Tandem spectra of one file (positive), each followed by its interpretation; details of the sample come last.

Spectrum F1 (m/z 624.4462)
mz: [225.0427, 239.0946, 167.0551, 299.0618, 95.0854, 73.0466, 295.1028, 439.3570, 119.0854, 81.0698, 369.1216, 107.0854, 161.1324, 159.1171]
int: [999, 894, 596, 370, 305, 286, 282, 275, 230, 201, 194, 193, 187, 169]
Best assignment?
Composition C35H62NO8+; not identified further. This scan alone may not settle the call. It comes off at 361 s.
Annotated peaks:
- 239.0946 = C15H13NO2+•
- 225.0427 = C13H7NO3+•
- 167.0551 = C5H11O6+
- 161.1324 = C12H17+
- 159.1171 = C12H15+
- 119.0854 = C9H11+
- 107.0854 = C8H11+
- 95.0854 = C7H11+
- 81.0698 = C6H9+

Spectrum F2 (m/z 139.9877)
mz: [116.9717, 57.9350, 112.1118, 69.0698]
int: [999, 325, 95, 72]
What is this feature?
Reads as inorganic or metal-containing ion. It comes off at 362 s.

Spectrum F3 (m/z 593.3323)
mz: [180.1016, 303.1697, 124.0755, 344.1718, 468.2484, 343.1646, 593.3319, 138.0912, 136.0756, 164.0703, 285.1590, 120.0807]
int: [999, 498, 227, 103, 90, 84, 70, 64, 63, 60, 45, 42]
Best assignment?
[M+H]+ of C33H44N4O6, probably Urobilinogen, CCC1=C(C)C(Cc2[nH]c(Cc3[nH]c(CC4NC(=O)C(C)=C4CC)c(C)c3CCC(=O)O)c(CCC(=O)O)c2C)NC1=O. It comes off at 364 s.
Annotated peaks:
- 593.3319 = C33H45N4O6+ precursor
- 468.2484 = C26H34N3O5+
- 344.1718 = C19H24N2O4+•
- 343.1646 = C19H23N2O4+
- 303.1697 = C17H23N2O3+
- 285.1590 = C17H21N2O2+
- 180.1016 = C10H14NO2+
- 164.0703 = C9H10NO2+
- 138.0912 = C8H12NO+
- 136.0756 = C8H10NO+
- 124.0755 = C7H10NO+
- 120.0807 = C8H10N+
Ranked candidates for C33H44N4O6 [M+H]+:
- Urobilinogen, CCC1=C(C)C(Cc2[nH]c(Cc3[nH]c(CC4NC(=O)C(C)=C4CC)c(C)c3CCC(=O)O)c(CCC(=O)O)c2C)NC1=O (0.71)
- CCC1=C(C)C(Cc2[nH]c(Cc3[nH]c(CC4NC(=O)C(CC)=C4C)c(C)c3CCC(=O)O)c(CCC(=O)O)c2C)NC1=O (0.06)
- none of these (0.23)

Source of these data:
Organism or sample type: Mus musculus
Mass spectrometer: Q Exactive
Genotype: heterozygous Baat knockout
Material: feces
Extract: 70% methanol
Project: BAAT knockout mouse metabolome
Accession: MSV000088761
